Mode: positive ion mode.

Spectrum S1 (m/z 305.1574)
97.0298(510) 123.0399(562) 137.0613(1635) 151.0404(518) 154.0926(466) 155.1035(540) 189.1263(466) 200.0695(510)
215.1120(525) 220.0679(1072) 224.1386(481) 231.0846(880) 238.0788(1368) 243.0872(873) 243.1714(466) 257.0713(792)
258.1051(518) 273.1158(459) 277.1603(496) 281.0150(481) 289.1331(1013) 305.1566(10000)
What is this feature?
Ion formula probably C12H26NaO7+. This ion alone may not settle the call. Retention 2.2 min.

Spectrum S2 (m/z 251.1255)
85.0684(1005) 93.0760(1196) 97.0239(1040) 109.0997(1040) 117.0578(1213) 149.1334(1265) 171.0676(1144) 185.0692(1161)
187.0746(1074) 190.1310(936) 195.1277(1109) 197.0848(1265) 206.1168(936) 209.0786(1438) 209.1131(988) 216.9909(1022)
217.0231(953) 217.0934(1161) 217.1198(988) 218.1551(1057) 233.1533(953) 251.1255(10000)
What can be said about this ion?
Ion formula probably C12H20NaO4+. Retention 2.2 min.

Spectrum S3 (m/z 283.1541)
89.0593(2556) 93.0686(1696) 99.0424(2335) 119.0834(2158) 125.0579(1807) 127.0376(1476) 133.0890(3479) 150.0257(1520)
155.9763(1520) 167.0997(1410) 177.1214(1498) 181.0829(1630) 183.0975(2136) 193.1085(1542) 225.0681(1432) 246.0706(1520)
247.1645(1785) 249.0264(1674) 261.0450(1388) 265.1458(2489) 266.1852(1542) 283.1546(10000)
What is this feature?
Ion formula probably C15H23O5+. A better scan would help confirm this. Much of the strong signal is not assigned to this ion. Retention 2.2 min.

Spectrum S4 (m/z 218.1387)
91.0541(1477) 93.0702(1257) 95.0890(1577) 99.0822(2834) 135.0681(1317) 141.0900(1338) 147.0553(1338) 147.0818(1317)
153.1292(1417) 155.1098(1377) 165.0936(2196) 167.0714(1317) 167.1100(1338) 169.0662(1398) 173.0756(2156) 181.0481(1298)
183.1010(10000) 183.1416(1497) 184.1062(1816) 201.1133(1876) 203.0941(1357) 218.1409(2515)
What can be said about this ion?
Ion formula C10H20NO4+; adduct and structure open. Much of the strong signal is not assigned to this ion. Retention 2.2 min.

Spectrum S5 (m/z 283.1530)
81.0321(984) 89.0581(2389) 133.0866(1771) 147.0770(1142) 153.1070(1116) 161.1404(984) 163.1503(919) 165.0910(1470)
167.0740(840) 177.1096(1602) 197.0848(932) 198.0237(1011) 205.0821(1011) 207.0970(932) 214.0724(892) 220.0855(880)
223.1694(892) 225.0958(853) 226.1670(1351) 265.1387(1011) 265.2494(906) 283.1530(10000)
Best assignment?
Ion formula probably C15H23O5+. A better scan would help confirm this. Retention 2.2 min.

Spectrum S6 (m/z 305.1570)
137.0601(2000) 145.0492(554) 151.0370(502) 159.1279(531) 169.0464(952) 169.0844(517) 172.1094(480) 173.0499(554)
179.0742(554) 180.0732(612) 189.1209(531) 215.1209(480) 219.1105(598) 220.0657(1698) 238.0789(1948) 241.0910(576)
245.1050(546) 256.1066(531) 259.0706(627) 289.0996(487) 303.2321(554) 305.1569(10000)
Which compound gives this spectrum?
Ion formula probably C12H26NaO7+. This ion alone may not settle the call. Retention 2.3 min.

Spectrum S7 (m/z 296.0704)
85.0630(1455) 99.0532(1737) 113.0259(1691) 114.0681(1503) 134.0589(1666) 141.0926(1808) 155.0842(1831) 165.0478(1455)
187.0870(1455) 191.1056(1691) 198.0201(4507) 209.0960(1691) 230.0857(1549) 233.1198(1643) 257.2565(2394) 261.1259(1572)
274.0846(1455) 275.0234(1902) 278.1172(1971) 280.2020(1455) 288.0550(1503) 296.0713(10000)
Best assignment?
Ion formula probably C12H14N3O4S+. Retention 2.3 min.

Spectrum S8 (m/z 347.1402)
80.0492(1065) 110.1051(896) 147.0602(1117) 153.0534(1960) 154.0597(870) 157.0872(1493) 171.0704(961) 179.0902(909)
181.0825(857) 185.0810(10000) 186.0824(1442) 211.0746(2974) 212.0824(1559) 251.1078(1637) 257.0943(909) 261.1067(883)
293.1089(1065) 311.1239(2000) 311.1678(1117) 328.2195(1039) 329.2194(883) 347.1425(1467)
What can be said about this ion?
Neutral losses: 3 H2O to 293.1089. Small ions: 80.0492 C5H6N+. No formula scored well. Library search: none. Retention 2.3 min.

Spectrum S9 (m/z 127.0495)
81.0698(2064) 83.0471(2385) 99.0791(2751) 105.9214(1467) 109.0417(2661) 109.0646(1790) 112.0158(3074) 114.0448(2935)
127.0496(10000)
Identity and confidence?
Ion formula probably C5H7N2O2+. A better scan would help confirm this. Retention 2.3 min.

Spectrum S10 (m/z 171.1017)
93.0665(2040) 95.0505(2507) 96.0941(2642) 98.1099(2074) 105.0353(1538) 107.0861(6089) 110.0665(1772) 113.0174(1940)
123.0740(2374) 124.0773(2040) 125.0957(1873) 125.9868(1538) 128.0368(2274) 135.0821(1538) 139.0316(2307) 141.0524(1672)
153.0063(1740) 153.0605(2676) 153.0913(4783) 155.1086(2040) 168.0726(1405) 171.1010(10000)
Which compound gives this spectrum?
C9H15O3+; most likely C9H14O3 as [M+H]+. No structure assigned. Retention 2.3 min.

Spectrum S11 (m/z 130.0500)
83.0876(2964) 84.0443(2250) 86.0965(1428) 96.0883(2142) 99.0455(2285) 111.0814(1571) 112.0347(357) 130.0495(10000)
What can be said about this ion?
C5H8NO3+; most likely C5H7NO3 as [M+H]+. No structure assigned. Retention 2.3 min.

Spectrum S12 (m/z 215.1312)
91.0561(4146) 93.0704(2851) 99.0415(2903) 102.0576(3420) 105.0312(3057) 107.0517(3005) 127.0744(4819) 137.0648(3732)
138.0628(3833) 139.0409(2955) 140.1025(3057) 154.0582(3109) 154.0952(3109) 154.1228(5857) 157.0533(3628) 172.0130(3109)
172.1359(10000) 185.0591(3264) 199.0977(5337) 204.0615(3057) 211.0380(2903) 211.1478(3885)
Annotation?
Small ions: 93.0704 C7H9+. No formula scored well. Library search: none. Retention 2.3 min.

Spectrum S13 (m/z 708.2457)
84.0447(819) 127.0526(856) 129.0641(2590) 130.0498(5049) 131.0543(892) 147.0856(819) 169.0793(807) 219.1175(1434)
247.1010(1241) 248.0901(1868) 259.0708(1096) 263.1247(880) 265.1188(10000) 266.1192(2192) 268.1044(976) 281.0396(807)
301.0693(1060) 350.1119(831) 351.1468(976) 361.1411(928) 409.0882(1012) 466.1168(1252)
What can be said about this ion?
Small ions: 130.0498 C5H8NO3+, 84.0447 C4H6NO+. No formula scored well. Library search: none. Retention 2.3 min.

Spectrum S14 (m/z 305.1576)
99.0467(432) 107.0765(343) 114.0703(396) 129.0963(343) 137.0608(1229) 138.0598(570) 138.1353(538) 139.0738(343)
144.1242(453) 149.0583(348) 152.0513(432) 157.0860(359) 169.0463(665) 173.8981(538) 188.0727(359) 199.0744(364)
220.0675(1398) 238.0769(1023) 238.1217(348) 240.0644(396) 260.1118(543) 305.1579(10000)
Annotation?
Ion formula C12H26NaO7+; adduct and structure open. This ion alone may not settle the call. Retention 2.3 min.

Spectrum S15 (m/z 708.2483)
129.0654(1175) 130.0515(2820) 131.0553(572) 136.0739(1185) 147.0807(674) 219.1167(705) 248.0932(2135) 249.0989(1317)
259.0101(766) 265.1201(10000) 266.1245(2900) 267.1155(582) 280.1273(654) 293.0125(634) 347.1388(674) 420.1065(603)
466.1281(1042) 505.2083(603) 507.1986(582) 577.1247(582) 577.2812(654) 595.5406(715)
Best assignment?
Small ions: 129.0654 C5H9N2O2+. No formula scored well. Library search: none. Retention 2.4 min.

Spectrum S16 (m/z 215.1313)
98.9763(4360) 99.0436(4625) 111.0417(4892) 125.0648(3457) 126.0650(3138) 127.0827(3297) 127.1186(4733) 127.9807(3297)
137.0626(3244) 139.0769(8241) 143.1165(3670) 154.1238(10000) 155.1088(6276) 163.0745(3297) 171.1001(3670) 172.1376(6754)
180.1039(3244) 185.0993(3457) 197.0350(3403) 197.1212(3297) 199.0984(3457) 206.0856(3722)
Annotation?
Neutral losses: H2O to 197.1212, C2H4O2 to 155.1088. No formula scored well. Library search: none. Retention 2.4 min.

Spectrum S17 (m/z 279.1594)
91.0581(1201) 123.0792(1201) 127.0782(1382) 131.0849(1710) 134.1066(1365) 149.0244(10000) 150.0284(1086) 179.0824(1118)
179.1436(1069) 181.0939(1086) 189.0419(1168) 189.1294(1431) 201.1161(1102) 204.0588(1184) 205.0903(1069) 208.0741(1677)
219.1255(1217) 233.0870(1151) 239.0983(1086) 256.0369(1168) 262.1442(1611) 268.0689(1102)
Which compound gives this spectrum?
C16H23O4+; most likely C16H22O4 as [M+H]+. No structure assigned. Much of the strong signal is not assigned to this ion. Retention 2.4 min.

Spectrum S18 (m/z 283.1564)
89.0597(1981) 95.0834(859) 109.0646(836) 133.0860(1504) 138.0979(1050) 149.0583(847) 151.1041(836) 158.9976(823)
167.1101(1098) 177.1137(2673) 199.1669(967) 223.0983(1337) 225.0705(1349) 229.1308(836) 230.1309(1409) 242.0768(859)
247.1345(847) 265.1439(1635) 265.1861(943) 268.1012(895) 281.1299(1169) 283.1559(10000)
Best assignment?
Ion formula probably C15H23O5+. A better scan would help confirm this. Retention 2.4 min.

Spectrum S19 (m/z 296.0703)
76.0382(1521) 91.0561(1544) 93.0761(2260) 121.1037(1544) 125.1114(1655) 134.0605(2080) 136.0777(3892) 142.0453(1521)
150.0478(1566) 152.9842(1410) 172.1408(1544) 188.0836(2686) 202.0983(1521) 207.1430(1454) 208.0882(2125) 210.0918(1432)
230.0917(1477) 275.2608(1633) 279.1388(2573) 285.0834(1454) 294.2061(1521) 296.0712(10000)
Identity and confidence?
Ion formula probably C12H14N3O4S+. A better scan would help confirm this. Retention 2.4 min.

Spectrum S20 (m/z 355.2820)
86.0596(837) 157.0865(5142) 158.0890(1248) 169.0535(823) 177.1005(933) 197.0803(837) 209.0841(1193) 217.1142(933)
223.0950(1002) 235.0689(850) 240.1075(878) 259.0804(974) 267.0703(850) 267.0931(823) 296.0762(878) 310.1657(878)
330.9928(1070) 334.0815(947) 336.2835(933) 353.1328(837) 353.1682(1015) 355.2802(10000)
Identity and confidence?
Small ions: 86.0596 C4H8NO+. No formula scored well. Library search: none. Retention 2.4 min.

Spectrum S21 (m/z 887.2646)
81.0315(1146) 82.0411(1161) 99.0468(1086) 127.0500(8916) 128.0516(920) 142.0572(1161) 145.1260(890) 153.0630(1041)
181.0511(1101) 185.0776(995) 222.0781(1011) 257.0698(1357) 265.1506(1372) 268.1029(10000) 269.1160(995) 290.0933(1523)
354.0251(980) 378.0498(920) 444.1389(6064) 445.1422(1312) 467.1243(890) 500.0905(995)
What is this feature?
C32H43N10O20+; most likely C16H21N5O10 as [2M+H]+. No structure assigned. This ion alone may not settle the call. Confidence 0.81. Retention 2.4 min.
Assigned peaks: 222.0781 = C12H8N5+ | 127.0500 = C5H7N2O2+ | 81.0315 = C3H3N3+•

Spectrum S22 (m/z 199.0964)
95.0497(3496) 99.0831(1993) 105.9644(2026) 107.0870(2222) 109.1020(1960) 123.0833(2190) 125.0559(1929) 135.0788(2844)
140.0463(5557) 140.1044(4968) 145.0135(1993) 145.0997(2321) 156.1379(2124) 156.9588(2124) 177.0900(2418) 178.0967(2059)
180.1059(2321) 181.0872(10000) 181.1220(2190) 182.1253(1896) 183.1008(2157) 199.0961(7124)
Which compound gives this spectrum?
Ion formula C10H15O4+; adduct and structure open. Much of the strong signal is not assigned to this ion. Retention 2.4 min.

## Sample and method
Listed for the study as a whole: Homo sapiens, environmental samples
Instrument: maXis
Preparation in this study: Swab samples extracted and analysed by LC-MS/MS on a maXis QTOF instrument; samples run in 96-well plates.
Sample metadata: material: house floor surface
Project: Amazon skin and environmental samples
